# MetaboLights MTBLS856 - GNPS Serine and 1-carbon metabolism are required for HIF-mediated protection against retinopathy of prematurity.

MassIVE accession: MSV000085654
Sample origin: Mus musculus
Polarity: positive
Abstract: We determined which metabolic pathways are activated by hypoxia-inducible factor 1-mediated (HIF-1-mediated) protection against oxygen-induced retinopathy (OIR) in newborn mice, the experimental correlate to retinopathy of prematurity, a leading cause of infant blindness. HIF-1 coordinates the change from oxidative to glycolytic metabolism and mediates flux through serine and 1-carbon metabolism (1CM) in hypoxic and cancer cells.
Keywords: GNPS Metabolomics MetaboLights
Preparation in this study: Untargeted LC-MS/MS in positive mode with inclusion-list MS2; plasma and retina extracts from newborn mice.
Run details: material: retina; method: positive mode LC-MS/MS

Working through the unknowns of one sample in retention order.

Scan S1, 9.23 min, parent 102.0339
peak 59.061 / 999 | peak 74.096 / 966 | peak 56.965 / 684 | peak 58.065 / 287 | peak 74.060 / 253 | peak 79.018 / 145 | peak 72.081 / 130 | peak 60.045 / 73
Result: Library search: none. No formula scored well.

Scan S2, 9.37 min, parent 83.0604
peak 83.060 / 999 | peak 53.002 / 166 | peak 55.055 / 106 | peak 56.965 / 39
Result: Ion C4H7N2+, likely [M+H]+ of C4H6N2; structure open.

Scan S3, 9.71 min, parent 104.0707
peak 58.065 / 999 = C3H8N+ (loss of CH2O2) | peak 104.071 / 359 = C4H10NO2+ precursor | peak 86.060 / 296 = C4H8NO+ (loss of H2O) | peak 57.034 / 198 = C3H5O+ (loss of CH5NO) | peak 85.048 / 194 | peak 75.100 / 74 | peak 57.053 / 74 | peak 53.039 / 48
Result: Tentatively 3-aminoisobutanoic acid, CC(CN)C(=O)O (C4H9NO2, [M+H]+).
Possible structures for C4H9NO2 [M+H]+ (probability): 3-aminoisobutanoic acid, CC(CN)C(=O)O (69%); none of these (31%)

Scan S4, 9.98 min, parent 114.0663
peak 114.066 / 999 = C4H8N3O+ precursor | peak 86.071 / 162 = C3H8N3+ (loss of CO) | peak 72.937 / 21 | peak 72.044 / 18 = C3H6NO+ (loss of CH2N2) | peak 69.070 / 12
Result: Ion C4H8N3O+, likely [M+H]+ of C4H7N3O; structure open.
Possible structures (probability): Creatinine, CN1CC(=O)NC1=N as [M+H]+ (30%); Creatine, CN(CC(=O)O)C(=N)N as [M+H-H2O]+ (18%); Cc1[nH]c(N)nc1O as [M+H]+ (in silico) (6%); none of these (46%)

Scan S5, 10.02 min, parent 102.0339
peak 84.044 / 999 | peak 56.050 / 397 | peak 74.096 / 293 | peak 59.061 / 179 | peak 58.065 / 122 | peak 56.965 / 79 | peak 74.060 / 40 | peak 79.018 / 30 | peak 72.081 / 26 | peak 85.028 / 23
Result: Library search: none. No formula scored well.

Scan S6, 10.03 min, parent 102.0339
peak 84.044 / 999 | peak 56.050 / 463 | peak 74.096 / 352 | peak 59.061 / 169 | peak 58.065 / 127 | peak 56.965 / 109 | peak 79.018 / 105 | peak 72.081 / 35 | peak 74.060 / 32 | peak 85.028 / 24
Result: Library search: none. No formula scored well.

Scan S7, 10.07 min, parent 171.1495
peak 89.071 / 999 = C3H9N2O+ (loss of C6H10) | peak 72.044 / 896 = C3H6NO+ (loss of C6H13N) | peak 171.149 / 667 = C9H19N2O+ precursor | peak 83.086 / 245 = C6H11+ (loss of C3H8N2O) | peak 128.023 / 183 | peak 137.028 / 157 | peak 119.018 / 94 | peak 55.055 / 86 = C4H7+ | peak 110.012 / 50 | peak 92.050 / 47 = C6H6N+ (loss of C3H13NO)
Result: Ion C9H19N2O+, likely [M+H]+ of C9H18N2O; structure open.
Possible structures for C9H18N2O [M+H]+ (probability): 3-Cyclohexyl-1,1-dimethylurea, CN(C)C(=O)NC1CCCCC1 (27%); none of these (73%)

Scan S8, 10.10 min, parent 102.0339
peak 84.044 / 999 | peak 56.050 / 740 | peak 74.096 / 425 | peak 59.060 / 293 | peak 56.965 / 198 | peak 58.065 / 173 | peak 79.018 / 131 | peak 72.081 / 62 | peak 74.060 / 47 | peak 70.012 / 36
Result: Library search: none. No formula scored well.

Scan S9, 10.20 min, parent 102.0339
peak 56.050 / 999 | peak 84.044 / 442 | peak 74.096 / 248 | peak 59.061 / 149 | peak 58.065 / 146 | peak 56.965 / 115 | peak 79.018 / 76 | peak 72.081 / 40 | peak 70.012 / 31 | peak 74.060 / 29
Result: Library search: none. No formula scored well.

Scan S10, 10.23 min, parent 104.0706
peak 87.044 / 999 = C4H7O2+ (loss of NH3) | peak 69.034 / 303 = C4H5O+ (loss of H2O + NH3) | peak 86.060 / 243 = C4H8NO+ (loss of H2O) | peak 104.071 / 34 = C4H10NO2+ precursor
Result: Likely gamma-Aminobutyric acid, NCCCC(=O)O (C4H9NO2, [M+H]+).
Possible structures for C4H9NO2 [M+H]+ (probability): gamma-Aminobutyric acid, NCCCC(=O)O (75%); none of these (25%)

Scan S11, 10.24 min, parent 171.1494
peak 89.071 / 999 = C3H9N2O+ (loss of C6H10) | peak 72.044 / 873 = C3H6NO+ (loss of C6H13N) | peak 171.149 / 626 = C9H19N2O+ precursor | peak 83.085 / 267 = C6H11+ (loss of C3H8N2O) | peak 55.054 / 83 = C4H7+ | peak 92.050 / 49 = C6H6N+ (loss of C3H13NO) | peak 128.023 / 48 | peak 137.028 / 43 | peak 93.057 / 42
Result: Ion C9H19N2O+, likely [M+H]+ of C9H18N2O; structure open.
Possible structures for C9H18N2O [M+H]+ (probability): 3-Cyclohexyl-1,1-dimethylurea, CN(C)C(=O)NC1CCCCC1 (28%); none of these (72%)

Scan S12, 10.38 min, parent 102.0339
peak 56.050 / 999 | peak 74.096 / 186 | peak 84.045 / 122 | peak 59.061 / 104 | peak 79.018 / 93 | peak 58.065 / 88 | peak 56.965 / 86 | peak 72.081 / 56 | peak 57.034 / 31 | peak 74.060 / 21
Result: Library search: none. No formula scored well.

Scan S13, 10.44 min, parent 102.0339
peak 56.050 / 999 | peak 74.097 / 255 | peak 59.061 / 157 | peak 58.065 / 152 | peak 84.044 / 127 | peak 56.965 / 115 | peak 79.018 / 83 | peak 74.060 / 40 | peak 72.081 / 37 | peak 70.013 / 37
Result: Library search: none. No formula scored well.

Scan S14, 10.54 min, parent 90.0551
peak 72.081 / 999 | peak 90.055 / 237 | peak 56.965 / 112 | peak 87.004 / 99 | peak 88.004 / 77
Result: Best ion formula, uncertain: C3H8NO2+. Some main peaks are unassigned, so the spectrum may be mixed.

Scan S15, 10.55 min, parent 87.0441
peak 69.034 / 999 = C4H5O+ (loss of H2O) | peak 87.044 / 855 = C4H7O2+ precursor | peak 70.037 / 84 | peak 68.050 / 48 | peak 70.029 / 44 | peak 70.065 / 40
Result: Ion C4H7O2+, likely [M+H]+ of C4H6O2; structure open. A better scan would help confirm this.
Possible structures for C4H6O2 [M+H]+ (probability): Crotonic acid, CC=CC(=O)O (10%); gamma-Butyrolactone, O=C1CCCO1 (5%); beta-Butyrolactone, CC1CC(=O)O1 (5%); Cyclopropane carboxylic acid, O=C(O)C1CC1 (3%); none of these (77%)

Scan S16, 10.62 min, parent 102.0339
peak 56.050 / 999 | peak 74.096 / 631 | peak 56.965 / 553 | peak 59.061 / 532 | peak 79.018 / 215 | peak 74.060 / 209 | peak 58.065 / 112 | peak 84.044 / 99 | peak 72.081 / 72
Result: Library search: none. No formula scored well.

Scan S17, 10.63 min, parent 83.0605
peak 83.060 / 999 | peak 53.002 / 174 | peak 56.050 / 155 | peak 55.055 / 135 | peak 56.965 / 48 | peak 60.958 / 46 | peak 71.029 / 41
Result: Ion C4H7N2+, likely [M+H]+ of C4H6N2; structure open.

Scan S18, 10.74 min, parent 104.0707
peak 87.044 / 999 = C4H7O2+ (loss of NH3) | peak 69.034 / 295 = C4H5O+ (loss of H2O + NH3) | peak 86.060 / 238 = C4H8NO+ (loss of H2O) | peak 104.070 / 47 = C4H10NO2+ precursor
Result: Likely gamma-Aminobutyric acid, NCCCC(=O)O (C4H9NO2, [M+H]+).
Possible structures for C4H9NO2 [M+H]+ (probability): gamma-Aminobutyric acid, NCCCC(=O)O (75%); none of these (25%)

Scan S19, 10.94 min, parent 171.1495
peak 89.071 / 999 = C3H9N2O+ (loss of C6H10) | peak 72.044 / 921 = C3H6NO+ (loss of C6H13N) | peak 171.149 / 657 = C9H19N2O+ precursor | peak 84.044 / 654 = C4H6NO+ (loss of C5H13N) | peak 130.050 / 450 | peak 83.086 / 263 = C6H11+ (loss of C3H8N2O) | peak 55.055 / 81 = C4H7+ | peak 92.049 / 46 = C6H6N+ (loss of C3H13NO)
Result: Tentatively 3-Cyclohexyl-1,1-dimethylurea, CN(C)C(=O)NC1CCCCC1 or a related isomer (C9H18N2O, [M+H]+).
Possible structures for C9H18N2O [M+H]+ (probability): 3-Cyclohexyl-1,1-dimethylurea, CN(C)C(=O)NC1CCCCC1 (40%); none of these (60%)

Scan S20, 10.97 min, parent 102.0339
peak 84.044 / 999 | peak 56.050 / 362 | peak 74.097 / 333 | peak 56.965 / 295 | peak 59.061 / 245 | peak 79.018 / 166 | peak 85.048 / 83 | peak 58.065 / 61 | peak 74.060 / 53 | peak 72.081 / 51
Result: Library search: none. No formula scored well.

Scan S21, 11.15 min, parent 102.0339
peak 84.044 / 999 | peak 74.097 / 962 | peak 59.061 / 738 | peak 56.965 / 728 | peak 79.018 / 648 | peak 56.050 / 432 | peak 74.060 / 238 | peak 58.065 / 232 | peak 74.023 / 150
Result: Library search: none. No formula scored well.

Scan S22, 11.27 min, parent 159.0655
peak 57.034 / 999 = C3H5O+ | peak 159.065 / 389 = C7H11O4+ precursor | peak 72.044 / 181 | peak 61.029 / 83 = C2H5O2+ (loss of C5H6O2) | peak 99.044 / 55 = C5H7O2+ (loss of C2H4O2)
Result: Ion C7H11O4+, likely [M+H]+ of C7H10O4; structure open.
Possible structures for C7H10O4 [M+H]+ (probability): [(E)-3-acetyloxyprop-2-enyl] acetate, CC(=O)OC=CCOC(C)=O (11%); none of these (89%)

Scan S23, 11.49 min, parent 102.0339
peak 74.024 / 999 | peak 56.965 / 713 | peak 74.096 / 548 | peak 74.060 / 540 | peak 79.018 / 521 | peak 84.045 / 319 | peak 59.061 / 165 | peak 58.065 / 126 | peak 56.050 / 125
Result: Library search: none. No formula scored well.

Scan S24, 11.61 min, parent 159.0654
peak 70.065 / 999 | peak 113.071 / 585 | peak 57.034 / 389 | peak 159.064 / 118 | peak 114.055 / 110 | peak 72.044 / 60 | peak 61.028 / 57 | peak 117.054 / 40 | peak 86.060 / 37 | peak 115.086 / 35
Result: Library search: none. No formula scored well. Small ions: 114.055 C5H8NO2+, 113.071 C5H9N2O+, 61.028 C2H5O2+, 57.034 C3H5O+.

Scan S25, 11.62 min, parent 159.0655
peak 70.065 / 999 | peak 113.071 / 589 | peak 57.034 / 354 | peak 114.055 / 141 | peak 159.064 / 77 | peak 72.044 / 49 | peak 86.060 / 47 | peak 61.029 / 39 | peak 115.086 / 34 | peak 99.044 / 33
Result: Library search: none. No formula scored well. Small ions: 114.055 C5H8NO2+, 113.071 C5H9N2O+, 57.034 C3H5O+.

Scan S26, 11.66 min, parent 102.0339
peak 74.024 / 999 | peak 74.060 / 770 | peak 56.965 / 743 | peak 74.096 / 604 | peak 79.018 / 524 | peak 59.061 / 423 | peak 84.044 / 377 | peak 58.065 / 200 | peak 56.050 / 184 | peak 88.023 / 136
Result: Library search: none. No formula scored well.

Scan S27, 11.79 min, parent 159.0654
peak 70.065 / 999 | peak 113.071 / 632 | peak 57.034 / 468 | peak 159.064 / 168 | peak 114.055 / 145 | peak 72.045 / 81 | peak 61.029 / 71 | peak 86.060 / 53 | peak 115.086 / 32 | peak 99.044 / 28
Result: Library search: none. No formula scored well. Small ions: 114.055 C5H8NO2+, 113.071 C5H9N2O+, 86.060 C4H8NO+, 61.029 C2H5O2+, 57.034 C3H5O+.

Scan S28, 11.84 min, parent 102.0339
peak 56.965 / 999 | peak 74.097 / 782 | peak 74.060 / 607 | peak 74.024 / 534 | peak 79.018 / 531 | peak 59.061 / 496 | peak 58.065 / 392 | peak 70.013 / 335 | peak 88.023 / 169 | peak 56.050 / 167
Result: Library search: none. No formula scored well.

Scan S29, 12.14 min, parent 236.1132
peak 159.065 / 999 = C7H11O4+ (loss of C2H7NO2) | peak 57.034 / 263 = C3H5O+ | peak 117.055 / 131 = C5H9O3+ | peak 99.044 / 109 = C5H7O2+ | peak 61.029 / 32 | peak 71.894 / 31
Result: Likely triacetin, CC(=O)OCC(COC(C)=O)OC(C)=O (C9H14O6, [M+NH4]+).
Possible structures for C9H14O6 [M+NH4]+ (probability): triacetin, CC(=O)OCC(COC(C)=O)OC(C)=O (78%); none of these (22%)

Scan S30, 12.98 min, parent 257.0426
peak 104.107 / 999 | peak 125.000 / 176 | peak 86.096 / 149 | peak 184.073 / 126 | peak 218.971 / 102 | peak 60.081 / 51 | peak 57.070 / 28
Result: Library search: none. No formula scored well. Neutral losses: C5H8O4 to 125.000. Small ions: 60.081 C3H10N+.
